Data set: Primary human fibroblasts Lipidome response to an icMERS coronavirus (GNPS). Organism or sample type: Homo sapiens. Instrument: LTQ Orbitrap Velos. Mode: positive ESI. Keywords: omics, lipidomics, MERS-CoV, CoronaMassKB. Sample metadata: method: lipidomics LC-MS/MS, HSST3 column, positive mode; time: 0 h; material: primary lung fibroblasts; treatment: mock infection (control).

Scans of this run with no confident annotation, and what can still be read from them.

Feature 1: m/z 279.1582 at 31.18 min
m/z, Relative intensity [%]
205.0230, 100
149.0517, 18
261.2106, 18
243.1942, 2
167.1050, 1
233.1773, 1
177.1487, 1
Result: Composition C16H23O4+; not identified further. This scan alone may not settle the call. Some main peaks are unassigned, so the spectrum may be mixed.

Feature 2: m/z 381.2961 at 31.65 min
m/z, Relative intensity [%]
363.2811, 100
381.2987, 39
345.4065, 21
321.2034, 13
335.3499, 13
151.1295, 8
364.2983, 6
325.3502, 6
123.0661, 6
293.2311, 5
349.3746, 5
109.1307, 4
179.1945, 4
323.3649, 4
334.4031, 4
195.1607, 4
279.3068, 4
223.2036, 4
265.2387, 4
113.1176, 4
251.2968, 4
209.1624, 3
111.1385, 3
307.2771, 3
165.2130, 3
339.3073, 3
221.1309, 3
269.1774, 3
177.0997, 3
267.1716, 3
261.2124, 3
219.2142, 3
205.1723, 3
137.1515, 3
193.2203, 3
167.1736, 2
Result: Tentative composition C21H42NaO4+. This scan alone may not settle the call.

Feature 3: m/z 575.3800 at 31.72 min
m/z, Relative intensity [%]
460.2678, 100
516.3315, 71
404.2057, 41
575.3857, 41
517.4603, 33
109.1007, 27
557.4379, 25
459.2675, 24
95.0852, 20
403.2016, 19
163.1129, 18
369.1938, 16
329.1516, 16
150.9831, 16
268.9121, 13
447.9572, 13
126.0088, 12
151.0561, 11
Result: Small ions: 109.1007 C8H13+, 95.0852 C7H11+. No confident formula. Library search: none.

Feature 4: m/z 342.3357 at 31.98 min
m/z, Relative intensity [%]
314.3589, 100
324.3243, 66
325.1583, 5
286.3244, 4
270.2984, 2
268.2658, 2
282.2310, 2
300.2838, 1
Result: Tentative composition C21H44NO2+. Some main peaks are unassigned, so the spectrum may be mixed.

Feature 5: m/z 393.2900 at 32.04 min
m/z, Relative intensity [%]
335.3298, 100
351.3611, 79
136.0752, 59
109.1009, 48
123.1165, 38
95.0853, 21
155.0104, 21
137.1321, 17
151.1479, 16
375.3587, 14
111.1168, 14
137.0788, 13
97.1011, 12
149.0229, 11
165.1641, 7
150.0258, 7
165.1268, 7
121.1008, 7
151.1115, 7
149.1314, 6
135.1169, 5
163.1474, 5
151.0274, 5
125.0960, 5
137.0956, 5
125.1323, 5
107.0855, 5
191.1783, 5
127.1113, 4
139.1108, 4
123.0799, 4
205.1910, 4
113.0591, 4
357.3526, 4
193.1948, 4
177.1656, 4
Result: Small ions: 165.1641 C12H21+, 163.1474 C12H19+, 151.1479 C11H19+, 149.1314 C11H17+, 137.1321 C10H17+, 135.1169 C10H15+, 123.1165 C9H15+, 121.1008 C9H13+, 111.1168 C8H15+, 109.1009 C8H13+, 97.1011 C7H13+, 95.0853 C7H11+. No confident formula. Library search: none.

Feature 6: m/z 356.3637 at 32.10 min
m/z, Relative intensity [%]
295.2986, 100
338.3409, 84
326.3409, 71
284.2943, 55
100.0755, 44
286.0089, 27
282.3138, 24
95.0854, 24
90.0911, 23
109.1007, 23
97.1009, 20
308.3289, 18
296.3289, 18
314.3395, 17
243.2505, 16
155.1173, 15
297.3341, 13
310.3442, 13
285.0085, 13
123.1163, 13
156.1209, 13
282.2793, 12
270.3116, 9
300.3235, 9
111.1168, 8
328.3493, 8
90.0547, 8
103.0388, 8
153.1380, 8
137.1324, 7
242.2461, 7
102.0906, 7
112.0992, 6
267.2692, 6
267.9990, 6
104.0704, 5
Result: Small ions: 153.1380 C9H17N2+, 137.1324 C10H17+, 123.1163 C9H15+, 111.1168 C8H15+, 109.1007 C8H13+, 104.0704 C4H10NO2+, 103.0388 C4H7O3+, 97.1009 C7H13+, 95.0854 C7H11+, 90.0911 C4H12NO+, 90.0547 C3H8NO2+. No confident formula. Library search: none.

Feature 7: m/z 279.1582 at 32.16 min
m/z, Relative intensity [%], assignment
149.0228, 100, C8H5O3+
95.0850, 2, 
261.2181, 2, 
109.1002, 1, 
139.1111, 1, 
135.1166, 1, 
170.1105, 1, 
198.0033, 1, 
189.1466, 1, 
Result: [M+H]+ of C16H22O4; a weak lead is Dibutyl phthalate, CCCCOC(=O)c1ccccc1C(=O)OCCCC or something close to it. Class: Benzene and substituted derivatives. (p = 0.52).
Chance of each structure for C16H22O4 [M+H]+: 52% Dibutyl phthalate, CCCCOC(=O)c1ccccc1C(=O)OCCCC | 7% Diisobutyl phthalate, CC(C)COC(=O)c1ccccc1C(=O)OCC(C)C | 5% MEHP, CCCCC(CC)COC(=O)c1ccccc1C(=O)O | 36% something else

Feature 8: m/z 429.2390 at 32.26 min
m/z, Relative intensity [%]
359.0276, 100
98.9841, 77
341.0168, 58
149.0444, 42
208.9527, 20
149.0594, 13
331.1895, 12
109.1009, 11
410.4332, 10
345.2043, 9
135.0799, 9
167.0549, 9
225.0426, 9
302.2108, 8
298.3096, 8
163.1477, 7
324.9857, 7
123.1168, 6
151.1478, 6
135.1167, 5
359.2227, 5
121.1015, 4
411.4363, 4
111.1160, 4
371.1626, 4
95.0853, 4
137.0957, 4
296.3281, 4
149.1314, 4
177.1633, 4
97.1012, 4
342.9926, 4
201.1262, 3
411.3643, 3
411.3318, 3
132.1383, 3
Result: Likely siloxane background ion. (p = 0.95)

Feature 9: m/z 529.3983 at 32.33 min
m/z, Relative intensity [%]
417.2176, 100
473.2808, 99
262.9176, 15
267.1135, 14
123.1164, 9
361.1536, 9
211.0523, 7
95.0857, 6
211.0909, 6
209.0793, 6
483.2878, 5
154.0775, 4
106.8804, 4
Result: Composition C32H53N2O4+; not identified further. This ion alone may not settle the call. Some main peaks are unassigned, so the spectrum may be mixed.

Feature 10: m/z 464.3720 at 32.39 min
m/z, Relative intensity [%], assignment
464.3709, 100, precursor
360.3609, 93, C25H46N+
417.4190, 47, 
171.1377, 36, C10H19O2+
446.4011, 27, 
123.1161, 20, C9H15+
109.1008, 18, C8H13+
152.1426, 17, C10H18N+
95.0857, 17, C7H11+
124.9989, 12, 
97.1012, 12, C7H13+
137.1311, 11, 
445.4140, 10, 
184.0728, 9, 
111.1164, 9, C8H15+
135.0788, 9, 
151.1466, 9, 
113.0592, 8, C6H9O2+
306.3116, 8, 
406.9469, 8, 
125.1334, 7, 
124.1216, 7, 
454.7348, 7, 
149.0582, 7, 
110.1052, 7, 
408.2291, 7, 
336.3319, 7, 
125.9321, 7, 
109.0636, 7, C7H9O+
462.7920, 6, 
128.1320, 6, 
135.0362, 6, 
274.8856, 6, 
Result: Tentative composition C28H50NO4+. (p = 0.80)

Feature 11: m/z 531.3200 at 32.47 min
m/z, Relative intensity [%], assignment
475.2997, 100, C33H37N3+•
419.2295, 10, 
475.9582, 6, 
513.5043, 3, 
512.4684, 2, 
292.2076, 1, 
Result: Tentative composition C34H39N6+. This scan alone may not settle the call. (p = 0.79)

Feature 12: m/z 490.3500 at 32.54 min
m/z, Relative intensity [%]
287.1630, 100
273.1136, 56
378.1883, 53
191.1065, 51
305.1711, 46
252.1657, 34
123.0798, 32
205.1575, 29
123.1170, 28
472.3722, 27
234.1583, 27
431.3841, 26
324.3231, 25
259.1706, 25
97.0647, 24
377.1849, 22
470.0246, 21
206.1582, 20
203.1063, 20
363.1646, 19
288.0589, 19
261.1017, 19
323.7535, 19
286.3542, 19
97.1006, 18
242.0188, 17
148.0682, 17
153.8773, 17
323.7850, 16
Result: Tentative composition C29H48NO5+.

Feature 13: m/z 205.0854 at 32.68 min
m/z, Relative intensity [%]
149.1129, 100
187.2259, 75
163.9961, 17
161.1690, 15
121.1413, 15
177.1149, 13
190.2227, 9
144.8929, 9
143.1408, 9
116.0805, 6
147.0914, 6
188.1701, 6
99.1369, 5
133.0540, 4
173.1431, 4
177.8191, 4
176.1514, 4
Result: Tentative composition C12H13O3+. This scan alone may not settle the call. Some main peaks are unassigned, so the spectrum may be mixed.

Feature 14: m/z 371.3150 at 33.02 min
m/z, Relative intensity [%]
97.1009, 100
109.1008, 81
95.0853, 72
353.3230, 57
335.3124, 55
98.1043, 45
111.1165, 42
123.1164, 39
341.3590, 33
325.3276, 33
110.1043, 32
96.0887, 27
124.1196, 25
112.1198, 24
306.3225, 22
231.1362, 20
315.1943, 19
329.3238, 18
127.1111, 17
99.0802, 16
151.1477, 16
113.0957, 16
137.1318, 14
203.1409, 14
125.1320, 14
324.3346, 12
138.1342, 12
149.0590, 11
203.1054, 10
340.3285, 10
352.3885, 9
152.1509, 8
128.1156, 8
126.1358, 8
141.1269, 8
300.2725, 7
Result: Tentative composition C22H43O4+. This scan alone may not settle the call.

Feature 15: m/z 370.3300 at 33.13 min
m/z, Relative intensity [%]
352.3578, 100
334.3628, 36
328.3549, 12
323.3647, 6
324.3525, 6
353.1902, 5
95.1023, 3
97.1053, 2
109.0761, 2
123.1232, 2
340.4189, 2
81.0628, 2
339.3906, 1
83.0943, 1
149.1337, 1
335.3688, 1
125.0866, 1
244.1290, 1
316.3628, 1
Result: Composition C22H44NO3+; not identified further. This scan alone may not settle the call. Some main peaks are unassigned, so the spectrum may be mixed.

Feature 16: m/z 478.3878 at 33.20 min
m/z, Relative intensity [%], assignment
300.3250, 100, C19H42NO+
323.3486, 43, 
179.1061, 20, C11H15O2+
365.2840, 13, C26H37O+
123.1163, 12, C9H15+
324.3523, 11, 
419.8531, 10, 
322.3459, 10, C22H44N+
250.2514, 8, C17H32N+
109.1012, 8, C8H13+
95.0856, 6, C7H11+
364.2828, 6, C22H38NO3+
460.4138, 6, 
111.1165, 5, C8H15+
282.3160, 5, C19H40N+
322.9144, 5, 
123.0806, 5, C8H11O+
113.0594, 4, C6H9O2+
459.4254, 4, 
97.1012, 4, 
264.2659, 4, 
304.6895, 3, 
127.1103, 3, 
374.3810, 3, 
292.8176, 3, 
96.0316, 3, 
150.0424, 3, 
111.0797, 3, 
198.1746, 3, 
203.2547, 3, 
299.3721, 3, 
117.1221, 3, 
301.8557, 2, 
202.9547, 2, 
Result: Tentative composition C29H52NO4+. (p = 0.63)
